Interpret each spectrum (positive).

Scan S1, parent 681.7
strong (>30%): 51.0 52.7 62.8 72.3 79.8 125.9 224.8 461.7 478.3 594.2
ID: Ion formula C42H85N2O4+; adduct and structure open. A better scan would help confirm this. tR 18.1 min. CE 30.

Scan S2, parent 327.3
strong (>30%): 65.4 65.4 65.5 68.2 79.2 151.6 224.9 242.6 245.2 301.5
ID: Ion formula C17H36NaO4+; adduct and structure open. Another ion of the same compound would help confirm this. tR 18.1 min. CE 30.

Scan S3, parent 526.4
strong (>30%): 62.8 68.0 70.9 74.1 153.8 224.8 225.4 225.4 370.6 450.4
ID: Ion formula C27H60NO8+; adduct and structure open. A better scan would help confirm this. tR 18.1 min. CE 30.

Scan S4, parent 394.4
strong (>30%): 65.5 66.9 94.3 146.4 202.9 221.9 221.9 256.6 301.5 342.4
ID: Ion formula C21H48NO5+; adduct and structure open. A better scan would help confirm this. tR 18.1 min. CE 30.

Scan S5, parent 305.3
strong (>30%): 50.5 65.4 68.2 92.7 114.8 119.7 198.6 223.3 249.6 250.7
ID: Ion formula C17H37O4+; adduct and structure open. A better scan would help confirm this. tR 18.1 min. CE 30.

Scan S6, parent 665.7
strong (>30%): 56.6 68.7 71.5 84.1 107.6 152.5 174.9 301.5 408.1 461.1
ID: Best ion formula, uncertain: C42H85N2O3+. A better scan would help confirm this. tR 18.1 min. CE 30.

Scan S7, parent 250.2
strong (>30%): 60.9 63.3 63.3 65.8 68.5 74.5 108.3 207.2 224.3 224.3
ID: Ion formula C13H25NNaO2+; adduct and structure open. Another ion of the same compound would help confirm this. tR 18.1 min. CE 30.

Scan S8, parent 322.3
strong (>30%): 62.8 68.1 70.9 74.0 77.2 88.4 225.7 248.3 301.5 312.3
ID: Ion formula C17H40NO4+; adduct and structure open. A better scan would help confirm this. tR 18.1 min. CE 30.

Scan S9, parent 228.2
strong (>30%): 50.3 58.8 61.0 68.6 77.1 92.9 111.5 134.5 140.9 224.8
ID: Ion formula C13H26NO2+; adduct and structure open. A better scan would help confirm this. tR 18.1 min. CE 30.

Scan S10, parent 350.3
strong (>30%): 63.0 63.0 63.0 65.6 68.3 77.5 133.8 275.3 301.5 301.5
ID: Ion formula C19H44NO4+; adduct and structure open. A better scan would help confirm this. tR 18.1 min. CE 30.

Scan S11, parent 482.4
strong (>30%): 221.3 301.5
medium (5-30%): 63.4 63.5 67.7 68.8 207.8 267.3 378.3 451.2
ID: Ion formula C25H56NO7+; adduct and structure open. A better scan would help confirm this. tR 18.1 min. CE 30.

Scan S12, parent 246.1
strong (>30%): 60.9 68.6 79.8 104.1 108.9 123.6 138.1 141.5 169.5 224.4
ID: Likely calcium adduct ion: CaC9H20NO4+. A better scan would help confirm this. tR 18.1 min. CE 30.

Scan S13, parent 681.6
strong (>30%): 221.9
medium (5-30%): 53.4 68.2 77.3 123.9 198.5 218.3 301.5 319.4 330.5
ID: Ion formula C42H85N2O4+; adduct and structure open. A better scan would help confirm this. tR 18.1 min. CE 30.

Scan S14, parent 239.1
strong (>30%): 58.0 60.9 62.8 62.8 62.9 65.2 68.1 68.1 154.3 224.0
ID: Ion formula C10H23O6+; adduct and structure open. A better scan would help confirm this. The spectrum may be mixed. tR 18.1 min. CE 30.

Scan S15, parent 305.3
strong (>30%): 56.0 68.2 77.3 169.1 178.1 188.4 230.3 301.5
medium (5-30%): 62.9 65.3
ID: Ion formula C17H37O4+; adduct and structure open. A better scan would help confirm this. tR 18.2 min. CE 30.

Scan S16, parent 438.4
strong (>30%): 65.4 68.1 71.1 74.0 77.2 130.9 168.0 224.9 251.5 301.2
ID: Ion formula C23H52NO6+; adduct and structure open. A better scan would help confirm this. tR 18.2 min. CE 30.

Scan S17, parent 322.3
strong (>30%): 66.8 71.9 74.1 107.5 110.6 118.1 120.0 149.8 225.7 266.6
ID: Ion formula C17H40NO4+; adduct and structure open. A better scan would help confirm this. tR 18.2 min. CE 30.

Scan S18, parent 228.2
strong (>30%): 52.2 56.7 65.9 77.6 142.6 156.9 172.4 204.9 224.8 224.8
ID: Ion formula C13H26NO2+; adduct and structure open. A better scan would help confirm this. tR 18.2 min. CE 30.

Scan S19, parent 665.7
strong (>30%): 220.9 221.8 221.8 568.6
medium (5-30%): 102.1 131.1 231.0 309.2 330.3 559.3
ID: Best ion formula, uncertain: C42H85N2O3+. A better scan would help confirm this. tR 18.2 min. CE 30.

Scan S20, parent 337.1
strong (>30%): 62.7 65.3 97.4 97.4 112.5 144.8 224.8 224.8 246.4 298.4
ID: Ion formula C18H18NaO5+; adduct and structure open. Another ion of the same compound would help confirm this. tR 18.2 min. CE 30.

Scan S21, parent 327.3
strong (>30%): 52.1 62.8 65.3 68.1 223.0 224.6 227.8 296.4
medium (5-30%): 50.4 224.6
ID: Ion formula C17H36NaO4+; adduct and structure open. Another ion of the same compound would help confirm this. tR 18.2 min. CE 30.

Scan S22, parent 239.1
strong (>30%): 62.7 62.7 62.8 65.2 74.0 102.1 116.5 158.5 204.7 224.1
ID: Ion formula C10H23O6+; adduct and structure open. A better scan would help confirm this. The spectrum may be mixed. tR 18.2 min. CE 30.

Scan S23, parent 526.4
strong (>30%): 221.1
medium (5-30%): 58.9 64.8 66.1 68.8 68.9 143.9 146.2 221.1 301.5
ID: Ion formula C27H60NO8+; adduct and structure open. A better scan would help confirm this. tR 18.3 min. CE 30.

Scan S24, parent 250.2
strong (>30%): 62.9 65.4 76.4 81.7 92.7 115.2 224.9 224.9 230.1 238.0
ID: Ion formula C13H25NNaO2+; adduct and structure open. Another ion of the same compound would help confirm this. tR 18.3 min. CE 30.

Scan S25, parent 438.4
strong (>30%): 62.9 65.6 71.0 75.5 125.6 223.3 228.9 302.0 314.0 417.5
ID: Ion formula C23H52NO6+; adduct and structure open. A better scan would help confirm this. tR 18.3 min. CE 30.

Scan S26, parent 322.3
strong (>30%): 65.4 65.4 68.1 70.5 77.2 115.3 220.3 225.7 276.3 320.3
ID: Ion formula C17H40NO4+; adduct and structure open. A better scan would help confirm this. tR 18.3 min. CE 30.

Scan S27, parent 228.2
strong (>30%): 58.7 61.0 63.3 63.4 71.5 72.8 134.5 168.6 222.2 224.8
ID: Ion formula C13H26NO2+; adduct and structure open. A better scan would help confirm this. tR 18.3 min. CE 30.

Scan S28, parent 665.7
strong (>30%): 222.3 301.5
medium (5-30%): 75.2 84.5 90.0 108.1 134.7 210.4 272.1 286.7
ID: Best ion formula, uncertain: C42H85N2O3+. A better scan would help confirm this. tR 18.3 min. CE 30.

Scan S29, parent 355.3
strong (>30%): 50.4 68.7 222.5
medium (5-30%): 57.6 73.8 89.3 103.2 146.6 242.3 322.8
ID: Ion formula C19H40NaO4+; adduct and structure open. Another ion of the same compound would help confirm this. tR 18.3 min. CE 30.

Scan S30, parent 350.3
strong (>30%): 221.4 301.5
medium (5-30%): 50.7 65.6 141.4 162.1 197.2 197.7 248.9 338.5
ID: Ion formula C19H44NO4+; adduct and structure open. A better scan would help confirm this. tR 18.3 min. CE 30.

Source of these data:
Acquired on: Thermo Q Exactive HF-X Orbitrap
Study design: Lipidomics of plasma lipoprotein fractions separated by size exclusion chromatography from transgenic mice carrying human PNPLA3 I148M or wild-type PNPLA3. The aim is to compare triglyceride abundance across VLDL fractions to assess VLDL secretion differences.
Method: reversed phase C30, polarity switching
Run type: pooled QC
Run details: chromatography: Reversed phase; Thermo Accucore C30 (150 x 2.1 mm, 2.6 µm); material: Blood (plasma); sample source: Plasma VLDL Fraction
Title: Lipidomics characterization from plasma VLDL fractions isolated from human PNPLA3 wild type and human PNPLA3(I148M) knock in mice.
